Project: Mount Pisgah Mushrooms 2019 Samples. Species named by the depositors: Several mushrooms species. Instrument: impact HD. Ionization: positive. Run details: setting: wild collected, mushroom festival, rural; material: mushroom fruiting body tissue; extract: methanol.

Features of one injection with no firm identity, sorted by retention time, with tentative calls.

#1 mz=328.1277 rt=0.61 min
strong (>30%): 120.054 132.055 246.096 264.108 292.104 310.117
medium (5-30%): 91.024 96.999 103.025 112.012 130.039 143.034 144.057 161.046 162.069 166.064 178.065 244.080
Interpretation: Mass differences fit H2O to 310.117. Small ions: 132.055 C7H6N3+, 130.039 C7H4N3+. Candidate ion formulas, none certain: C15H19N3NaO4+, score 0.12. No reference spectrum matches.

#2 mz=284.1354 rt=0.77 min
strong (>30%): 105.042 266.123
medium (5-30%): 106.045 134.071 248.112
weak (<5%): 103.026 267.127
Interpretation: Mass differences fit H2O to 266.123. Candidate ion formulas, none certain: C10H22NO8+, score 0.54; C11H18N5O4+, score 0.45. The first would be C10H21NO8 as [M+H]+. Under C10H22NO8+: fragments: 266.123 C10H20NO7+, 248.112 C10H18NO6+. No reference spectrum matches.

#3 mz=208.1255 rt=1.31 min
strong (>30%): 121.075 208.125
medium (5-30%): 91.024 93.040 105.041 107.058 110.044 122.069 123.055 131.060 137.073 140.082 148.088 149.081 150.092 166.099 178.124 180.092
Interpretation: No formula scored well. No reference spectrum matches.

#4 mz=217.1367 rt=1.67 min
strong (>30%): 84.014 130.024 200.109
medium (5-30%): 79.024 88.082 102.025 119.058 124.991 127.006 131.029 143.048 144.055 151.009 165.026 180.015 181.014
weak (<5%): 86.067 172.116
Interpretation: Mass differences fit NH3 to 200.109. No formula scored well. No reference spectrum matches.

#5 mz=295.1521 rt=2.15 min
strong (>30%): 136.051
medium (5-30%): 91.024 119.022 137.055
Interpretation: No formula scored well. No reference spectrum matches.

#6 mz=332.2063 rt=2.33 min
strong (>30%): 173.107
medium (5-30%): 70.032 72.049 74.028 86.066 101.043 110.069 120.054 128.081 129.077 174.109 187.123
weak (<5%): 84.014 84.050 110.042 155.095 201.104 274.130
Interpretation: Small ions: 173.107 C11H13N2+, 128.081 C5H10N3O+. No formula scored well. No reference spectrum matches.

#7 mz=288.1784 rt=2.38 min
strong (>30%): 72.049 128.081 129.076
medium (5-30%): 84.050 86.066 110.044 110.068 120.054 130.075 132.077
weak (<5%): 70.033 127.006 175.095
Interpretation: Likely magnesium adduct ion: MgC13H28O5+.

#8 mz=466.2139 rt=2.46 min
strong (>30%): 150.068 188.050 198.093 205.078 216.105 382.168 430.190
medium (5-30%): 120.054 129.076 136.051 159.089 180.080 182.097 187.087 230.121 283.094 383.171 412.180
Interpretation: Mass differences fit 2 H2O to 430.190, 3 H2O to 412.180. No formula scored well. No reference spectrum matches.

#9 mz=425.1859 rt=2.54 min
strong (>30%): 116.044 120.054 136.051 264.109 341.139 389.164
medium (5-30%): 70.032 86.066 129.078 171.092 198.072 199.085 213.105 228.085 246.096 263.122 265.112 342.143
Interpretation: Mass differences fit 2 H2O to 389.164. Small ions: 171.092 C11H11N2+. No formula scored well. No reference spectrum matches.

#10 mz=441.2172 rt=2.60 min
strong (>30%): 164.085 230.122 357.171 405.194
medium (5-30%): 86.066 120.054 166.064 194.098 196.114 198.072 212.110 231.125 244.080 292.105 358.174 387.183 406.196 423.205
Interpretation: Mass differences fit 2 H2O to 405.194, 3 H2O to 387.183. No formula scored well. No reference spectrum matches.

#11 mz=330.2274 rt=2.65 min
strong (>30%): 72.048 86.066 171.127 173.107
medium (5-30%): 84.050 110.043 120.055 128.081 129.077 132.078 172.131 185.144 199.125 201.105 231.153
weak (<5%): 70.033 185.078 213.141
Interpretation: Tentative composition C17H32NO5+. This scan alone may not settle the call. Much of the strong signal is not assigned to this ion.

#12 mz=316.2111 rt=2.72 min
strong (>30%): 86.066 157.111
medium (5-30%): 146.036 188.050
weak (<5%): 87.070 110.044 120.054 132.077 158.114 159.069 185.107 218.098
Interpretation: Tentative composition C16H30NO5+. This scan alone may not settle the call. Much of the strong signal is not assigned to this ion.

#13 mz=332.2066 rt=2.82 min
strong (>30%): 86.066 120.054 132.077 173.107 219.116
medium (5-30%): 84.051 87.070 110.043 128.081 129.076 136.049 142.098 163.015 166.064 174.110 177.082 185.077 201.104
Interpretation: Small ions: 173.107 C11H13N2+, 128.081 C5H10N3O+. No formula scored well. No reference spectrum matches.

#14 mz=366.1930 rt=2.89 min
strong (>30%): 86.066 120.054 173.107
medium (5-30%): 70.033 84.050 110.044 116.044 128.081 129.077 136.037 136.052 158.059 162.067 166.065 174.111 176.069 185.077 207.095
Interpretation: Small ions: 173.107 C11H13N2+, 128.081 C5H10N3O+. No formula scored well. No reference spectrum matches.

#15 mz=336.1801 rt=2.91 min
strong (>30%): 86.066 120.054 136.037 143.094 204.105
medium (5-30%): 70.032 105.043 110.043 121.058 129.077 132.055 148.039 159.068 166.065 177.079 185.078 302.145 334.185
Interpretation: Tentative composition C18H26NO5+. Another ion of the same compound would help confirm this. Much of the strong signal is not assigned to this ion.

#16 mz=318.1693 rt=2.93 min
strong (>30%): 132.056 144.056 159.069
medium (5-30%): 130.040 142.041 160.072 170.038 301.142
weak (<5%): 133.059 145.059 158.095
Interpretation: Tentative composition C18H24NO4+. This scan alone may not settle the call.

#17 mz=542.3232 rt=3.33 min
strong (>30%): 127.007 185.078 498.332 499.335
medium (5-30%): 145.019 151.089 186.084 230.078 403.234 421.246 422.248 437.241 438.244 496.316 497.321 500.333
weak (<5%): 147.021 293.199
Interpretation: Mass differences fit CO2 to 498.332, CH2O2 to 496.316. No formula scored well. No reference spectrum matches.

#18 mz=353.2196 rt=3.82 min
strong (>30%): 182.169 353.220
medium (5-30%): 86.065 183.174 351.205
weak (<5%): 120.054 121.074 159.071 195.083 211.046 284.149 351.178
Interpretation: Tentative composition C20H30N2NaO2+. This scan alone may not settle the call.

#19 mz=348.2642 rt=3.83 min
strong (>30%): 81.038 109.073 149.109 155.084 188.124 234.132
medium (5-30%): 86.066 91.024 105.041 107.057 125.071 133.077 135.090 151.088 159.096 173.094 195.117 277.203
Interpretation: No formula scored well. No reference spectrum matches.

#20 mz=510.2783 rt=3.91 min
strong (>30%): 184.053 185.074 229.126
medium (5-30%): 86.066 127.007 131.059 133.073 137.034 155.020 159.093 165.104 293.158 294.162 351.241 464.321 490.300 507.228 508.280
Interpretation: No formula scored well. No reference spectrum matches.

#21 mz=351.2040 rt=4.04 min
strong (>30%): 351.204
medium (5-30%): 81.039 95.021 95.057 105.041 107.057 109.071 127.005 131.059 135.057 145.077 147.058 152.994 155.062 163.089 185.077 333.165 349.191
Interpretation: No formula scored well. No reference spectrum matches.

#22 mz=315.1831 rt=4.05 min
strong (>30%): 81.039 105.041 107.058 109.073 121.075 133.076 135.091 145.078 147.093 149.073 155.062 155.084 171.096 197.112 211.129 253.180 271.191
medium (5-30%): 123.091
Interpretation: Small ions: 135.091 C8H11N2+, 133.076 C8H9N2+, 123.091 C7H11N2+. No formula scored well. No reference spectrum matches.

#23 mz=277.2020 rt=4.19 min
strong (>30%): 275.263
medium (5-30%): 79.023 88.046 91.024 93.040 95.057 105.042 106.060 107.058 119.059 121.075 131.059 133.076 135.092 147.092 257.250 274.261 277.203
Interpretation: Small ions: 147.092 C9H11N2+, 135.092 C8H11N2+, 133.076 C8H9N2+. No formula scored well. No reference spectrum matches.

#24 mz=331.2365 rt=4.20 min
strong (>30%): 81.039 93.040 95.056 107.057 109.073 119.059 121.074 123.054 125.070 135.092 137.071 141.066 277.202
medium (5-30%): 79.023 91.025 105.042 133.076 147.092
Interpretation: Small ions: 137.071 C7H9N2O+, 135.092 C8H11N2+, 133.076 C8H9N2+. No formula scored well. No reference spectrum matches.

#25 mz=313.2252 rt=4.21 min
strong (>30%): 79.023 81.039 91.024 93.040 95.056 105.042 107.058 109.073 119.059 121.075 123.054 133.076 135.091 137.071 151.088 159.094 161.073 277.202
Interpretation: Mass differences fit 2 H2O to 277.202. Small ions: 137.071 C7H9N2O+, 135.091 C8H11N2+, 133.076 C8H9N2+. No formula scored well. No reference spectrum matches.
